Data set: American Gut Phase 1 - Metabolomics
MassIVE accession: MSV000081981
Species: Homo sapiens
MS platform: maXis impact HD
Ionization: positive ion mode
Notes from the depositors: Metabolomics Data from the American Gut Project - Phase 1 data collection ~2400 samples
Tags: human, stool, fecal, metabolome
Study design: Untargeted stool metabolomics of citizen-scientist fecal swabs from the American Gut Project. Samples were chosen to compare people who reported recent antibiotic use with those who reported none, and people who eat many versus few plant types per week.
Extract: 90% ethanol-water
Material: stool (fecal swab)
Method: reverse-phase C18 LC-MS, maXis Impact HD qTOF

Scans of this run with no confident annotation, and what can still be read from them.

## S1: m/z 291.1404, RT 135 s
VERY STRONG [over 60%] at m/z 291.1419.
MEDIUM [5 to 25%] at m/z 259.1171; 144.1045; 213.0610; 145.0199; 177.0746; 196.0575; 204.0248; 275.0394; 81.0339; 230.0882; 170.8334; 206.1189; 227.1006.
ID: Low-mass fragments fit 81.0339 C5H5O+.

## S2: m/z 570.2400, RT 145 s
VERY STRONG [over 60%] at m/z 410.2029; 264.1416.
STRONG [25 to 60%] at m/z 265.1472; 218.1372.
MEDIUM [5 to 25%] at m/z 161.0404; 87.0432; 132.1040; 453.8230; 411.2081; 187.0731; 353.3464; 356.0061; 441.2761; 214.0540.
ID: Low-mass fragments fit 87.0432 C4H7O2+.

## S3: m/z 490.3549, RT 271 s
VERY STRONG [over 60%] at m/z 490.3535 [C29H48NO5+ precursor]; 430.3296 [C27H44NO3+ (C2H4O2 lost)].
STRONG [25 to 60%] at m/z 431.3362 [C27H45NO3+•].
MEDIUM [5 to 25%] at m/z 273.2214 [C19H29O+]; 235.1271; 412.3241; 383.3009; 384.3018 [C26H40O2+•]; 472.3435 [C29H46NO4+ (H2O lost)]; 323.0484; 409.2236; 316.2346; 412.2422; 89.0862.
ID: Best ion formula, uncertain: C29H48NO5+. A better scan would help confirm this. (p = 0.85)

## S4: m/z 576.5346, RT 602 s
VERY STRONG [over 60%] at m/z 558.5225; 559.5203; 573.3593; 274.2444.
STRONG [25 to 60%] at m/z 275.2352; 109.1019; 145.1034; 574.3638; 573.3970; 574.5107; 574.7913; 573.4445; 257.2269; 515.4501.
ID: Best ion formula, uncertain: C37H70NO3+. A better scan would help confirm this.
